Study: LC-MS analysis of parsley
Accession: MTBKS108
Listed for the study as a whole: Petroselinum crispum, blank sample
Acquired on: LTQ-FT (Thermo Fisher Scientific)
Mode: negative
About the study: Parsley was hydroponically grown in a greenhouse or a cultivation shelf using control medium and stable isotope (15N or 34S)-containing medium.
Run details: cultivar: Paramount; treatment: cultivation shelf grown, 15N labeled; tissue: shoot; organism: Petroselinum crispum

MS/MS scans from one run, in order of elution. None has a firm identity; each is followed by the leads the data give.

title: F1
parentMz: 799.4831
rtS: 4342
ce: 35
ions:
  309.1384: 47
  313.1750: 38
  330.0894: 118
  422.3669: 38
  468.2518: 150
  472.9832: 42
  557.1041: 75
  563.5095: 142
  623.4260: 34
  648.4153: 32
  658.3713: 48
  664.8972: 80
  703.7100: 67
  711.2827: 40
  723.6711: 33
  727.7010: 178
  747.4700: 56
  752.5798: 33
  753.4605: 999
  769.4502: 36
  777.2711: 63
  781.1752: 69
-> Best ion formula, uncertain: C42H71O14-. This scan alone may not settle the call. Some main peaks are unassigned, so the spectrum may be mixed.

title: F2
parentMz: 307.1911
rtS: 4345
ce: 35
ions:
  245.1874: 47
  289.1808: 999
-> Ion C18H27O4-, likely [M-H]- of C18H28O4; structure open. Confidence 0.78.
Peak assignments: 289.1808 C18H25O3- (H2O lost)

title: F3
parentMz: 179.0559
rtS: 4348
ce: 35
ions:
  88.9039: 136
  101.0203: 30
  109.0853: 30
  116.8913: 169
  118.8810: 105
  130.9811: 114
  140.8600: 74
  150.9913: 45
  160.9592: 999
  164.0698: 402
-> Composition C6H11O6-; not identified further. This scan alone may not settle the call. Some main peaks are unassigned, so the spectrum may be mixed. The spectrum may be mixed.

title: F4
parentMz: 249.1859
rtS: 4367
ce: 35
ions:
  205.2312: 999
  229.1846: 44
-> Best ion formula, uncertain: C16H25O2-. This scan alone may not settle the call. Some main peaks are unassigned, so the spectrum may be mixed.

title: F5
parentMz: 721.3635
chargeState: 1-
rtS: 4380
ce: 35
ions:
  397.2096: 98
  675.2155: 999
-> Best ion formula, uncertain: C34H57O16-. This scan alone may not settle the call. Some main peaks are unassigned, so the spectrum may be mixed.

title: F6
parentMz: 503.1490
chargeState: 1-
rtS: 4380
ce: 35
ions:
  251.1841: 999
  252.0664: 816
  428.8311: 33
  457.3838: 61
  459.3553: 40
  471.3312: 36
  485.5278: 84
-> Tentative formulas, best first: C24H27N2O8S- (52% of fragment height).

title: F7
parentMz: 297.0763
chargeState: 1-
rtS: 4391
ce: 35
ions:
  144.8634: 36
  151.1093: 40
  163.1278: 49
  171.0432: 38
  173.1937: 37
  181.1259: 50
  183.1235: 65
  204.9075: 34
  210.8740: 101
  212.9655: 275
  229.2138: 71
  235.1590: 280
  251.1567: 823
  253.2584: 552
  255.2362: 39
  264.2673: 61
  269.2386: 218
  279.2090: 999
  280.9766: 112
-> Best ion formula, uncertain: C17H13O5-. Some main peaks are unassigned, so the spectrum may be mixed.

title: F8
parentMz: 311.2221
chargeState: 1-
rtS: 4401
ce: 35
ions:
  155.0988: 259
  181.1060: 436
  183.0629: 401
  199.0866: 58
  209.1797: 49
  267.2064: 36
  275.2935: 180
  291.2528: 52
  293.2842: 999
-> Best ion formula, uncertain: C18H31O4-. Some main peaks are unassigned, so the spectrum may be mixed.

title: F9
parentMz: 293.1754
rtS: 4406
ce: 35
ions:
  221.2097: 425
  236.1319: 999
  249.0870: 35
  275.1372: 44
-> Best ion formula, uncertain: C17H25O4-. This scan alone may not settle the call. Some main peaks are unassigned, so the spectrum may be mixed.

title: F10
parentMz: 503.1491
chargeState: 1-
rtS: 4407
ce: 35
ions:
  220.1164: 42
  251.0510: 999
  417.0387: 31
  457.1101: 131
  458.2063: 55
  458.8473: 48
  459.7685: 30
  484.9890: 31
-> Tentative formulas, best first: C32H23O6- (36% of fragment height).

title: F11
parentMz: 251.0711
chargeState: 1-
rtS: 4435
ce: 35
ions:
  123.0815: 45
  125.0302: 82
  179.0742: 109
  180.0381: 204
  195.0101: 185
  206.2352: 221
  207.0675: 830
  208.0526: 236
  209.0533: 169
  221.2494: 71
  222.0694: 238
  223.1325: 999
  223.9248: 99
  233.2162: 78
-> Best ion formula, uncertain: C16H11O3-. This scan alone may not settle the call.

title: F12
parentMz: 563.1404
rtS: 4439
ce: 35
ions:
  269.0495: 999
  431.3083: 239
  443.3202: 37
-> Ion C26H27O14-, likely [M-H]- of C26H28O14; structure open. The spectrum may be mixed.

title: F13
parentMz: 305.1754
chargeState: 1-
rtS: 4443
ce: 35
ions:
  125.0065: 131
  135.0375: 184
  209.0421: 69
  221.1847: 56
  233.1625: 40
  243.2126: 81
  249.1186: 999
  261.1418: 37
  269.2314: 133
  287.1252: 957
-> Composition C18H25O4-; not identified further. This scan alone may not settle the call. Some main peaks are unassigned, so the spectrum may be mixed.

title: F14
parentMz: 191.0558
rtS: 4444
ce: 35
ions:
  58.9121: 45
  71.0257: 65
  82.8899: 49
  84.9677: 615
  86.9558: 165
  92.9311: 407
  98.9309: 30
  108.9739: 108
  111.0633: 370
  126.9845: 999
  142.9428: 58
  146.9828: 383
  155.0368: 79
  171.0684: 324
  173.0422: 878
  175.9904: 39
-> Ion C7H11O6-, likely [M-H]- of C7H12O6; structure open. Some main peaks are unassigned, so the spectrum may be mixed. The spectrum may be mixed.

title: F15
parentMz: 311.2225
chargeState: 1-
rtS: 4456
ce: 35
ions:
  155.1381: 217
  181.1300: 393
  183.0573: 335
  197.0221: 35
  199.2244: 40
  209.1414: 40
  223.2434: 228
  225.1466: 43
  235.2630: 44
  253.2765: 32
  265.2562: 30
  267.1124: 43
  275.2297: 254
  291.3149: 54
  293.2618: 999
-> Best ion formula, uncertain: C18H31O4-. Some main peaks are unassigned, so the spectrum may be mixed.

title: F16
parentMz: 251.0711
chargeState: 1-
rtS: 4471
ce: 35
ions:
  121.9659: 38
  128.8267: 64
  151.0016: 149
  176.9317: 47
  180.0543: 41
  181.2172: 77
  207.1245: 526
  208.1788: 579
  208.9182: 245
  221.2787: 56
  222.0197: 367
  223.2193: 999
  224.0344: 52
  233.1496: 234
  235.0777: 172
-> Best ion formula, uncertain: C16H11O3-.

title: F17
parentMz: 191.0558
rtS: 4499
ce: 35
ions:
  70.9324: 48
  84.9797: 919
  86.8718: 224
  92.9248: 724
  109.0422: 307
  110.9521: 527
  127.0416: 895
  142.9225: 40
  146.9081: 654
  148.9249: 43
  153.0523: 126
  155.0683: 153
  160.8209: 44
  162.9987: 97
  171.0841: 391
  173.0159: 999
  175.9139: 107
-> Best ion formula, uncertain: C7H11O6-. Some main peaks are unassigned, so the spectrum may be mixed.

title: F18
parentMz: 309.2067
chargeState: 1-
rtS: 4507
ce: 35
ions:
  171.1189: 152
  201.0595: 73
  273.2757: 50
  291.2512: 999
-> Composition C18H29O4-; not identified further. This scan alone may not settle the call. Some main peaks are unassigned, so the spectrum may be mixed.

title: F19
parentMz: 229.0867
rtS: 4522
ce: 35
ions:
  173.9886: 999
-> Best ion formula, uncertain: C14H13O3-. This scan alone may not settle the call. Some main peaks are unassigned, so the spectrum may be mixed.
